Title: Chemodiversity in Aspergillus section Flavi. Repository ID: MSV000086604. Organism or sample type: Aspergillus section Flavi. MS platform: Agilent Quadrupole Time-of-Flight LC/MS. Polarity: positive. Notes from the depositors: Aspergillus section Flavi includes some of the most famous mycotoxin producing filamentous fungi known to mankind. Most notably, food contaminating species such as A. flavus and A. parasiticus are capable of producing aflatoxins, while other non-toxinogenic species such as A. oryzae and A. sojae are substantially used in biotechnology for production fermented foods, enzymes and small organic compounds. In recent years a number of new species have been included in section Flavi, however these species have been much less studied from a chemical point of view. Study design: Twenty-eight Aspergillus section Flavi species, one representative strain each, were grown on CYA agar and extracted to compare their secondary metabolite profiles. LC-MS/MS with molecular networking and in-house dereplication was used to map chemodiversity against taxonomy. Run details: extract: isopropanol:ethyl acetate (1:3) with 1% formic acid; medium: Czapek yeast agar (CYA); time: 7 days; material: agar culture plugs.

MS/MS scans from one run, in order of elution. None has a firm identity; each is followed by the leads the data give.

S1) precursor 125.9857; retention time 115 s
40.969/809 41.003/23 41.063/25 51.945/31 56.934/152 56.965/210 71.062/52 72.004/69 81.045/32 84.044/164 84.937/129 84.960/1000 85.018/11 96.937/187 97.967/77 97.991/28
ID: Likely inorganic or metal-containing ion. Estimated probability 0.80.

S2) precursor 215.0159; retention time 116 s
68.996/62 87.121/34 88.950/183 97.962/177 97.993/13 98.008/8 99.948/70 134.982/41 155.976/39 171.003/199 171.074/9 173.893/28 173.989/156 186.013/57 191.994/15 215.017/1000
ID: Tentative composition C6H8NaO7+. This scan alone may not settle the call.

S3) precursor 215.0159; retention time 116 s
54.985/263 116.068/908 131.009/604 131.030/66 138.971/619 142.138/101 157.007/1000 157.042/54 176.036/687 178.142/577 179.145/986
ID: Tentative composition C6H8NaO7+. This scan alone may not settle the call. Some main peaks are unassigned, so the spectrum may be mixed.

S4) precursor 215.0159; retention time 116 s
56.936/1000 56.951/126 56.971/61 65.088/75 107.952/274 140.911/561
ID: Likely inorganic or metal-containing ion. Estimated probability 0.65.

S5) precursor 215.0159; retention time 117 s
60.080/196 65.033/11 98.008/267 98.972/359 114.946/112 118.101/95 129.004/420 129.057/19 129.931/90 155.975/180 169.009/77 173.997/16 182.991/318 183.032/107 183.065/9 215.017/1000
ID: Neutral losses: CH2O2 to 169.009. Formula: undetermined. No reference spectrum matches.

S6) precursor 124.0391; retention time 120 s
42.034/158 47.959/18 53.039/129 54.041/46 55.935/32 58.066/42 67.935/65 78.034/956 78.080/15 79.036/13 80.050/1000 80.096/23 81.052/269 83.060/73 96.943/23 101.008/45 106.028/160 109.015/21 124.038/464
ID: Neutral losses: H2O to 106.028, CO2 to 80.050, CH2O2 to 78.034. Main product ions: 106.028 C6H4NO+, 80.050 C5H6N+, 78.034 C5H4N+. [M+H]+ of C6H5NO2, probably nicotinic acid, O=C(O)c1cccnc1. Estimated probability 0.85.
Candidates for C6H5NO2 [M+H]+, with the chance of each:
  0.85 nicotinic acid, O=C(O)c1cccnc1
  0.15 not listed

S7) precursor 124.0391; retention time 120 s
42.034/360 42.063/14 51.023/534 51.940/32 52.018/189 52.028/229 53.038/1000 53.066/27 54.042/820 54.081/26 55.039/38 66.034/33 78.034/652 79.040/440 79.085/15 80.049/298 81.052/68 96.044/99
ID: Neutral losses: CO2 to 80.049, CH2O2 to 78.034. Assigned ions: 78.034 C5H4N+, 53.038 C4H5+, 51.023 C4H3+. [M+H]+ of C6H5NO2, probably nicotinic acid, O=C(O)c1cccnc1. Estimated probability 0.81.
Candidates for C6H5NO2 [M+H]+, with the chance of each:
  0.81 nicotinic acid, O=C(O)c1cccnc1
  0.19 not listed

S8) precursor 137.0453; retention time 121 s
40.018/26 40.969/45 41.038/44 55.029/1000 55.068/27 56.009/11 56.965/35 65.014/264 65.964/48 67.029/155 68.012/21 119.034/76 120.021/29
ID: Fragment formulas: 119.034 C5H3N4+, 67.029 C3H3N2+, 65.014 C3HN2+, 55.029 C2H3N2+. [M+H]+ of C5H4N4O, probably Hypoxanthine, Oc1ncnc2nc[nH]c12. Class: Imidazopyrimidines. Estimated probability 0.71.
Candidates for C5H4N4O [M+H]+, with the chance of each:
  0.71 Hypoxanthine, Oc1ncnc2nc[nH]c12
  0.07 Allopurinol, Oc1ncnc2n[nH]cc12
  0.22 not listed

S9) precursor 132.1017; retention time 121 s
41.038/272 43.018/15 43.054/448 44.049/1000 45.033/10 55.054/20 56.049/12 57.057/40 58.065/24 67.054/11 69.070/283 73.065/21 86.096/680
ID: Neutral losses: CH2O2 to 86.096, C3H9NO2 to 41.038. Assigned ions: 86.096 C5H12N+, 44.049 C2H6N+, 43.054 C3H7+. [M+H]+ of C6H13NO2; a weak lead is Isoleucine, CCC(C)C(N)C(=O)O or something close to it. Class: Carboxylic acids and derivatives. Estimated probability 0.66.
Candidates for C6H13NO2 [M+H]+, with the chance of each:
  0.66 Isoleucine, CCC(C)C(N)C(=O)O
  0.16 Leucine, CC(C)CC(N)C(=O)O
  0.18 not listed

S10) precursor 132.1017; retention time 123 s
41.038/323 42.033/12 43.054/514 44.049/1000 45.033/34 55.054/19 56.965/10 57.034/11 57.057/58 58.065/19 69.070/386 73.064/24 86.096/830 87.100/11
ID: Neutral losses: CH2O2 to 86.096, C3H9NO2 to 41.038. Main product ions: 86.096 C5H12N+, 69.070 C5H9+, 44.049 C2H6N+, 43.054 C3H7+, 41.038 C3H5+. [M+H]+ of C6H13NO2; a weak lead is Isoleucine, CCC(C)C(N)C(=O)O or something close to it. Estimated probability 0.66.
Candidates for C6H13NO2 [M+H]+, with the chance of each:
  0.66 Isoleucine, CCC(C)C(N)C(=O)O
  0.16 Leucine, CC(C)CC(N)C(=O)O
  0.18 not listed

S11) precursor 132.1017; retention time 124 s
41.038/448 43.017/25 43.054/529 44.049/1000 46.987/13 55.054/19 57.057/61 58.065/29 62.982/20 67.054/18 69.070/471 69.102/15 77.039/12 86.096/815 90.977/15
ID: Neutral losses: CH2O2 to 86.096, C3H9NO2 to 41.038. Assigned ions: 86.096 C5H12N+, 44.049 C2H6N+. [M+H]+ of C6H13NO2; a weak lead is Isoleucine, CCC(C)C(N)C(=O)O or something close to it. Class: Carboxylic acids and derivatives. Estimated probability 0.66.
Candidates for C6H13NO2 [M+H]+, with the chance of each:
  0.66 Isoleucine, CCC(C)C(N)C(=O)O
  0.16 Leucine, CC(C)CC(N)C(=O)O
  0.18 not listed

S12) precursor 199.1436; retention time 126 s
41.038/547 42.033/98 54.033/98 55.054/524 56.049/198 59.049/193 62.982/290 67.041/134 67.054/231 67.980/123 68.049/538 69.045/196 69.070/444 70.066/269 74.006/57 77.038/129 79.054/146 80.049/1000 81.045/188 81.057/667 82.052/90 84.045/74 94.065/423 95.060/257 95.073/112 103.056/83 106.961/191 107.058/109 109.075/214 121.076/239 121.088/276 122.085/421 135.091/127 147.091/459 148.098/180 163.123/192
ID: Neutral losses: 2 H2O to 163.123. Peaks explained: 147.091 C9H11N2+, 80.049 C5H6N+, 69.070 C5H9+, 68.049 C4H6N+, 55.054 C4H7+, 41.038 C3H5+. Tentative composition C10H19N2O2+. Estimated probability 0.57.

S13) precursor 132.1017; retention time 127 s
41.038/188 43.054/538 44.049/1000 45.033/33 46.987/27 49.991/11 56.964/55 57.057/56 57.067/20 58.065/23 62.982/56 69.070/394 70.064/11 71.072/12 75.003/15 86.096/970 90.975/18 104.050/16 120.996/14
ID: Neutral losses: CH2O2 to 86.096, C3H9NO2 to 41.038. Assigned ions: 86.096 C5H12N+, 69.070 C5H9+, 44.049 C2H6N+, 43.054 C3H7+, 41.038 C3H5+. [M+H]+ of C6H13NO2; a weak lead is Isoleucine, CCC(C)C(N)C(=O)O or something close to it. Class: Carboxylic acids and derivatives. Estimated probability 0.66.
Candidates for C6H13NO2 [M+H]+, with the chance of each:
  0.66 Isoleucine, CCC(C)C(N)C(=O)O
  0.16 Leucine, CC(C)CC(N)C(=O)O
  0.18 not listed

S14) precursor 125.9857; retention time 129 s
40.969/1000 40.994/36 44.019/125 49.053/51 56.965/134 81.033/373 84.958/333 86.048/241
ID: Likely inorganic or metal-containing ion. Estimated probability 0.80.

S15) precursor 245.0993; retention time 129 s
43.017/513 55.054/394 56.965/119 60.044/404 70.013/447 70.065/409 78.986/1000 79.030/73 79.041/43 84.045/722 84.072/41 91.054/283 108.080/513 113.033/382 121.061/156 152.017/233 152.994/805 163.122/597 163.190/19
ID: Small ions: 108.080 C7H10N+, 91.054 C7H7+, 70.065 C4H8N+, 60.044 C2H6NO+, 55.054 C4H7+. Often a marker: 91.054 (benzyl or tropylium), 70.065 (proline immonium); isomers are possible. Formula: undetermined. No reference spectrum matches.

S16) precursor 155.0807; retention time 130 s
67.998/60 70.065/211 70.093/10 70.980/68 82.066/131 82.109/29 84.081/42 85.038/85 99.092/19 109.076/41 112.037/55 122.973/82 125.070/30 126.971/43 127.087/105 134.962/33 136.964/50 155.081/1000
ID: Neutral losses: CH2O to 125.070, CH2O2 to 109.076. Fragment formulas: 127.087 C6H11N2O+, 82.066 C5H8N+, 70.065 C4H8N+. [M+H]+ of C7H10N2O2; a weak lead is Cyclo-prolylglycine, O=C1NCC(=O)N2CCCC12 or something close to it. Class: Carboxylic acids and derivatives. Estimated probability 0.60.
Candidates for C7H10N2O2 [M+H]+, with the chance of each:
  0.39 Cyclo-prolylglycine, O=C1NCC(=O)N2CCCC12
  0.61 not listed
